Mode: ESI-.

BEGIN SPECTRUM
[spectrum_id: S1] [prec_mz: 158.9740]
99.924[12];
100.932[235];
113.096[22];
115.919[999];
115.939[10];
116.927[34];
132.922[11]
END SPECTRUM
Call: Likely inorganic or metal-containing ion. RT = 12.3 min CE 30.

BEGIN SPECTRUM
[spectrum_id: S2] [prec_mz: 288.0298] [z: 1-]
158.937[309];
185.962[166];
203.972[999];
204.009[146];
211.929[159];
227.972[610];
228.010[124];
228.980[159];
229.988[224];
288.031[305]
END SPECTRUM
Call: Likely inorganic or metal-containing ion. RT = 12.3 min CE 30.

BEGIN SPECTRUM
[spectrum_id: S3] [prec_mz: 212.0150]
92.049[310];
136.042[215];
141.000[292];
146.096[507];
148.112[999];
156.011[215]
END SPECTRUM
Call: No annotation. The spectrum may be mixed. RT = 12.3 min CE 30.

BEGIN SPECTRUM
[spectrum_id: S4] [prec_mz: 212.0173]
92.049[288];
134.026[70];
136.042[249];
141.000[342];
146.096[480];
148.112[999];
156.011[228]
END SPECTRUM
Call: Unknown. The spectrum may be mixed. RT = 12.3 min CE 30.

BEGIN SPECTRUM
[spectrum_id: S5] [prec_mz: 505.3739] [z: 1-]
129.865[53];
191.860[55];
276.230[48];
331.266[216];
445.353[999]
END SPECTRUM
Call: Neutral losses: C2H4O2 to 445.353. Best ion formula, uncertain: C27H53O8-. RT = 12.3 min CE 30.

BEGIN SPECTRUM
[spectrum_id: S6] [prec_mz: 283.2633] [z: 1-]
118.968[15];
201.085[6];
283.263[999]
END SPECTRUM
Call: The ion is C18H35O2-. A better scan would help confirm this. RT = 12.3 min CE 30.

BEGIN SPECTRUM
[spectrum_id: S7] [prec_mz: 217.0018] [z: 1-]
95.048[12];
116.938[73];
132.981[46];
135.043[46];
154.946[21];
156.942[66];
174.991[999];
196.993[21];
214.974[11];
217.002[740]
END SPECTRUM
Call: Neutral losses: C2H2O to 174.991. Tentative formulas, best first: C7H6ClN2O4-, score 0.14. RT = 12.3 min CE 30.

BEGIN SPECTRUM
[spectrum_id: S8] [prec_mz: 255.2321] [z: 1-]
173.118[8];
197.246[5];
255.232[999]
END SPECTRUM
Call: The ion is C16H31O2-. A better scan would help confirm this. RT = 12.3 min CE 30.

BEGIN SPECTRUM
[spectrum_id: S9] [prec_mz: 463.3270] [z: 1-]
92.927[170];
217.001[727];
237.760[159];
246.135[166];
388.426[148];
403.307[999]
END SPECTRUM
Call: Best ion formula, uncertain: C24H47O8-. A better scan would help confirm this. RT = 12.3 min CE 30.

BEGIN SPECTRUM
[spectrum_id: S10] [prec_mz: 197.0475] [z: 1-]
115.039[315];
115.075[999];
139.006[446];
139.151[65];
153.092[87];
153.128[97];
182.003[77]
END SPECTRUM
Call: Tentative formulas, best first: C6H13O5S-, score 0.67. Top candidate: [M-H]- of C6H14O5S. Under C6H13O5S-: assigned ions: 139.006 C3H7O4S-, 115.075 C6H11O2-, 115.039 C5H7O3-. RT = 12.3 min CE 30.

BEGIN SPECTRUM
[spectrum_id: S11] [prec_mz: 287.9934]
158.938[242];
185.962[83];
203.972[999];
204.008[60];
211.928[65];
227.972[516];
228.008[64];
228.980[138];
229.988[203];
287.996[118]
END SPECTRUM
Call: Likely inorganic or metal-containing ion. The spectrum may be mixed. RT = 12.3 min CE 30.

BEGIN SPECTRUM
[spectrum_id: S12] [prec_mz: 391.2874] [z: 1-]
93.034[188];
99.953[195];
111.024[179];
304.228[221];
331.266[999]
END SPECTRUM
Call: Neutral losses: C2H4O2 to 331.266. Tentative formulas, best first: C21H43O4S-, score 0.23. RT = 12.3 min CE 30.

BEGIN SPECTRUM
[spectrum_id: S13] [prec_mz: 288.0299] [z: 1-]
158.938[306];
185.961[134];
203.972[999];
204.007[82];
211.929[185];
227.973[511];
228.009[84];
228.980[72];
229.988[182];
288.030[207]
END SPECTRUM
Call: Likely inorganic or metal-containing ion. RT = 12.3 min CE 30.

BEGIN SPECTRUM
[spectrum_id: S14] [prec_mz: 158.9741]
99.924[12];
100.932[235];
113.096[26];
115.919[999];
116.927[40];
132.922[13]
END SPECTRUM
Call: Likely inorganic or metal-containing ion. RT = 12.3 min CE 30.

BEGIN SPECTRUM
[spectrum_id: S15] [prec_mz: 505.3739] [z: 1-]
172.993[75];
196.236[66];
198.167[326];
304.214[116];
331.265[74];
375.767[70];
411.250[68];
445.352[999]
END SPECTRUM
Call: Neutral losses: C2H4O2 to 445.352. Best ion formula, uncertain: C27H53O8-. A better scan would help confirm this. RT = 12.3 min CE 30.

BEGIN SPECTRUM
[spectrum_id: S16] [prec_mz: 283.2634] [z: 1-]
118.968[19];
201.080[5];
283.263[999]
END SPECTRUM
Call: The ion is C18H35O2-. A better scan would help confirm this. RT = 12.3 min CE 30.

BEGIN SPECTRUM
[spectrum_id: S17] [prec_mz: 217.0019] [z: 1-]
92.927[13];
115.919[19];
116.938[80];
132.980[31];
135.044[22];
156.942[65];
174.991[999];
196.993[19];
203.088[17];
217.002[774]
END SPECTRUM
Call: Neutral losses: C2H2O to 174.991. Tentative formulas, best first: C6H6N2O5P-, score 0.09. RT = 12.3 min CE 30.

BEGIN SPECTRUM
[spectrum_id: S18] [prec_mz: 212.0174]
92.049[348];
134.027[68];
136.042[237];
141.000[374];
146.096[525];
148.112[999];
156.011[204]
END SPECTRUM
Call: Unassigned. The spectrum may be mixed. RT = 12.3 min CE 30.

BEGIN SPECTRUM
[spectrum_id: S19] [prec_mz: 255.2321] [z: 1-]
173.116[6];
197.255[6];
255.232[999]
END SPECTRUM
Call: Best ion formula, uncertain: C16H31O2-. A better scan would help confirm this. RT = 12.3 min CE 30.

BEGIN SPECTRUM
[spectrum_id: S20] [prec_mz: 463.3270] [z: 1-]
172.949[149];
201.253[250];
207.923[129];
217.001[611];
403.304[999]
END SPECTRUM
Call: Neutral losses: C2H4O2 to 403.304. Best ion formula, uncertain: C24H47O8-. A better scan would help confirm this. Much of the strong signal is not assigned to this ion. RT = 12.3 min CE 30.

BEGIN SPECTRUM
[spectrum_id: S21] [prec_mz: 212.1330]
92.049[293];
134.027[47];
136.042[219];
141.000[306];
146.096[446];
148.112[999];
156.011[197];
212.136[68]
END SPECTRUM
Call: Unknown. The spectrum may be mixed. RT = 12.3 min CE 30.

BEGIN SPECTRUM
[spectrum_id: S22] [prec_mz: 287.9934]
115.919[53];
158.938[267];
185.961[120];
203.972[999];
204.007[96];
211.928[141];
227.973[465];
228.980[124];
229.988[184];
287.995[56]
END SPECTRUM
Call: Likely inorganic or metal-containing ion. The spectrum may be mixed. RT = 12.3 min CE 30.

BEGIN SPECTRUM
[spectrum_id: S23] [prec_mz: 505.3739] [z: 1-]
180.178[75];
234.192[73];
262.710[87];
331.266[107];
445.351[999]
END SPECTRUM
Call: Neutral losses: C2H4O2 to 445.351. Best ion formula, uncertain: C27H53O8-. RT = 12.3 min CE 30.

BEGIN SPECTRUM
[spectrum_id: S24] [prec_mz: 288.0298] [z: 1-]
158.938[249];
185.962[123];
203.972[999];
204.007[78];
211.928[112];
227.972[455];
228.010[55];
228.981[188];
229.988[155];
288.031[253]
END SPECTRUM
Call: Likely inorganic or metal-containing ion. RT = 12.3 min CE 30.

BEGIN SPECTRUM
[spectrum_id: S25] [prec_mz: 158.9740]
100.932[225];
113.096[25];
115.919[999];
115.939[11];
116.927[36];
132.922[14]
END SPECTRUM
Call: Likely inorganic or metal-containing ion. RT = 12.3 min CE 30.

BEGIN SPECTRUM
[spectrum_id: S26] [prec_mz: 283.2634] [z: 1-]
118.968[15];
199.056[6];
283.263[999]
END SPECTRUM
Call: Best ion formula, uncertain: C18H35O2-. RT = 12.4 min CE 30.

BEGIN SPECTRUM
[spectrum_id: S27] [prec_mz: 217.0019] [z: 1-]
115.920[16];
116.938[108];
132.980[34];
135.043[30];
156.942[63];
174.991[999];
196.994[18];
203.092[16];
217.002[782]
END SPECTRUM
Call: Neutral losses: C2H2O to 174.991. Tentative formulas, best first: C7H6ClN2O4-, score 0.13. RT = 12.4 min CE 30.

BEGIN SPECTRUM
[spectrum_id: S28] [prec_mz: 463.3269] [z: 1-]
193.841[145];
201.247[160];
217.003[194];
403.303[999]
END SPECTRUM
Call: Neutral losses: C2H4O2 to 403.303. Best ion formula, uncertain: C24H47O8-. RT = 12.4 min CE 30.
Chance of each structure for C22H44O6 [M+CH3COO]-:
2-hexadecoxy-6-(hydroxymethyl)oxane-3,4,5-triol, CCCCCCCCCCCCCCCCOC1OC(CO)C(O)C(O)C1O: 0.27
something else: 0.73

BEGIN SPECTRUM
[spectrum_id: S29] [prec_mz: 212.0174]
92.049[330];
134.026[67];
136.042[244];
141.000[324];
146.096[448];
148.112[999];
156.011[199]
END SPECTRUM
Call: No annotation. The spectrum may be mixed. RT = 12.4 min CE 30.

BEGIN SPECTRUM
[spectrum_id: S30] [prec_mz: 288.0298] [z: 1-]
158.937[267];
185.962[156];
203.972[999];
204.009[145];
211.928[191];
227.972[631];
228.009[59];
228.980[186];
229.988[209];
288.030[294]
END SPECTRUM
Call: Likely inorganic or metal-containing ion. RT = 12.4 min CE 30.

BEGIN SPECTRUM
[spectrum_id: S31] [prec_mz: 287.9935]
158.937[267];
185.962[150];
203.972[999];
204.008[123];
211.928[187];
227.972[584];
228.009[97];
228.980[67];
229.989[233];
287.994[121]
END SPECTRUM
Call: Likely inorganic or metal-containing ion. The spectrum may be mixed. RT = 12.4 min CE 30.

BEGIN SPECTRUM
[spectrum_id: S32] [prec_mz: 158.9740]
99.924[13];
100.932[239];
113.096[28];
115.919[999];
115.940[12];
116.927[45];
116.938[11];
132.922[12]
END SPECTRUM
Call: Likely inorganic or metal-containing ion. RT = 12.4 min CE 30.

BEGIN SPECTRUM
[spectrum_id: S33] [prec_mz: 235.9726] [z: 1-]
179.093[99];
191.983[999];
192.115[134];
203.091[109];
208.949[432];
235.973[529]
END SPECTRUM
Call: Likely inorganic or metal-containing ion. RT = 12.4 min CE 30.

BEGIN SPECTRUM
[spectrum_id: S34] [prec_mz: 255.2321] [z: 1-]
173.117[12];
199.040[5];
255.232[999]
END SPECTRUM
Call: Best ion formula, uncertain: C16H31O2-. A better scan would help confirm this. RT = 12.4 min CE 30.

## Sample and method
Organism: Homo sapiens
Acquired on: Thermo Q Exactive Plus Orbitrap
Method: CSH, negative mode
Time: time point 9
Material: jejunum lumen supernatant
Sample metadata: factor: Time point 9
Title: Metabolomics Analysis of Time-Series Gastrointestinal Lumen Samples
